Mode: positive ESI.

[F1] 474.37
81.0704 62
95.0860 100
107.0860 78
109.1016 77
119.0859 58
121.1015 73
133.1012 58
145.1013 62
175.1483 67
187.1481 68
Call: Small ions: 119.0859 C9H11+, 109.1016 C8H13+, 107.0860 C8H11+, 95.0860 C7H11+, 81.0704 C6H9+. No formula scored well. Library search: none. Elutes at 267 s.

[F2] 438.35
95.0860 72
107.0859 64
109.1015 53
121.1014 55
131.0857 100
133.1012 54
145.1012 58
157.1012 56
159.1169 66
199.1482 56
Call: Small ions: 157.1012 C12H13+, 131.0857 C10H11+, 109.1015 C8H13+, 107.0859 C8H11+, 95.0860 C7H11+. No formula scored well. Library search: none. Elutes at 267 s.

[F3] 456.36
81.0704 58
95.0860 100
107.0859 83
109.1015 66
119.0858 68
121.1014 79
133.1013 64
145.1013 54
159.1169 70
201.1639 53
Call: Small ions: 119.0858 C9H11+, 109.1015 C8H13+, 107.0859 C8H11+, 95.0860 C7H11+, 81.0704 C6H9+. No formula scored well. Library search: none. Elutes at 267 s.

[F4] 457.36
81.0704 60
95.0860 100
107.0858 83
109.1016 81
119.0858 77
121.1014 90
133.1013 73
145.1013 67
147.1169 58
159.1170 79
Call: Small ions: 119.0858 C9H11+, 109.1016 C8H13+, 107.0858 C8H11+, 95.0860 C7H11+, 81.0704 C6H9+. No formula scored well. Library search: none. Elutes at 267 s.

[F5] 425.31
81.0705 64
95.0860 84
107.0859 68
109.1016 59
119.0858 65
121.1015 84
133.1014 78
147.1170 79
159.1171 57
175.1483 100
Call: Small ions: 119.0858 C9H11+, 109.1016 C8H13+, 107.0859 C8H11+, 95.0860 C7H11+, 81.0705 C6H9+. No formula scored well. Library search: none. Elutes at 268 s.

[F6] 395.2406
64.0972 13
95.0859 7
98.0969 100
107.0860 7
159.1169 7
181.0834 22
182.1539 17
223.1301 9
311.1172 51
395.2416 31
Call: Small ions: 107.0860 C8H11+, 98.0969 C6H12N+, 95.0859 C7H11+. No formula scored well. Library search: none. Elutes at 269 s.

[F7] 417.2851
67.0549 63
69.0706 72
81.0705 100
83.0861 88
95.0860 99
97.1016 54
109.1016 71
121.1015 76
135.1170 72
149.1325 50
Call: Small ions: 109.1016 C8H13+, 97.1016 C7H13+, 95.0860 C7H11+, 83.0861 C6H11+, 81.0705 C6H9+, 69.0706 C5H9+, 67.0549 C5H7+. No formula scored well. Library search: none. Elutes at 270 s.

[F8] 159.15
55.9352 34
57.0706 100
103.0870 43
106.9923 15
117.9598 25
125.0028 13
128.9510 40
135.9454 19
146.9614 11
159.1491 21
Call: Small ions: 103.0870 C4H11N2O+, 57.0706 C4H9+. No formula scored well. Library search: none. Elutes at 271 s.

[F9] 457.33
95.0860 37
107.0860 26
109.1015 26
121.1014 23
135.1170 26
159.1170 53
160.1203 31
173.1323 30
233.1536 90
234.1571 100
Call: Small ions: 109.1015 C8H13+, 107.0860 C8H11+, 95.0860 C7H11+. No formula scored well. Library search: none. Elutes at 272 s.

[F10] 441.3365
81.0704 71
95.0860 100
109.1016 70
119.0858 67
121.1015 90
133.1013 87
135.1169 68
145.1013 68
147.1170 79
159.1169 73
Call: Small ions: 119.0858 C9H11+, 109.1016 C8H13+, 95.0860 C7H11+, 81.0704 C6H9+. No formula scored well. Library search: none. Elutes at 273 s.

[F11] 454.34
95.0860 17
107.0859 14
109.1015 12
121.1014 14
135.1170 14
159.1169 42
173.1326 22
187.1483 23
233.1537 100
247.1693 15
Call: Tentative composition C30H45O3+. What was isolated is the M+1 isotope of that ion. Elutes at 273 s.

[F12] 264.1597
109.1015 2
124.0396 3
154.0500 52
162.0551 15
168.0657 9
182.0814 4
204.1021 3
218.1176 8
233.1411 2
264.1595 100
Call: Small ions: 168.0657 C8H10NO3+, 154.0500 C7H8NO3+, 124.0396 C6H6NO2+. No formula scored well. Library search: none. Elutes at 274 s.

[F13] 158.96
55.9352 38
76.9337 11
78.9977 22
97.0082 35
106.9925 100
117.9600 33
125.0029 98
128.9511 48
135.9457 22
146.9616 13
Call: Reads as calcium adduct ion (CaC4H2NO2Na+). Elutes at 277 s.

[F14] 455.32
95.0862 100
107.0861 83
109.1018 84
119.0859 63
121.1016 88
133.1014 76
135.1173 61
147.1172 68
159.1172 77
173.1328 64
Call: Small ions: 119.0859 C9H11+, 109.1018 C8H13+, 107.0861 C8H11+, 95.0862 C7H11+. No formula scored well. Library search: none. Elutes at 278 s.

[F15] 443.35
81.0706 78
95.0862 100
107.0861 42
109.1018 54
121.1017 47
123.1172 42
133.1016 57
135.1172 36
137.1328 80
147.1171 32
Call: Small ions: 137.1328 C10H17+, 109.1018 C8H13+, 107.0861 C8H11+, 95.0862 C7H11+, 81.0706 C6H9+. No formula scored well. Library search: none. Elutes at 278 s.

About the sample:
Source: Euphorbiaceae
MS platform: Q-Exactive Plus
Study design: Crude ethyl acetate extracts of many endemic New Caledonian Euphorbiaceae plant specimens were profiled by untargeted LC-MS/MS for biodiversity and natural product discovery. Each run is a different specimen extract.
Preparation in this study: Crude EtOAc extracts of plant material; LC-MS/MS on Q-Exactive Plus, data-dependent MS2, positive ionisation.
Material: plant crude extract
Method: Q-Exactive Plus, ddMS2, positive mode
Extract: ethyl acetate
Setting: New Caledonia
Project: New Caledonian Euphorbiaceae part2
Accession: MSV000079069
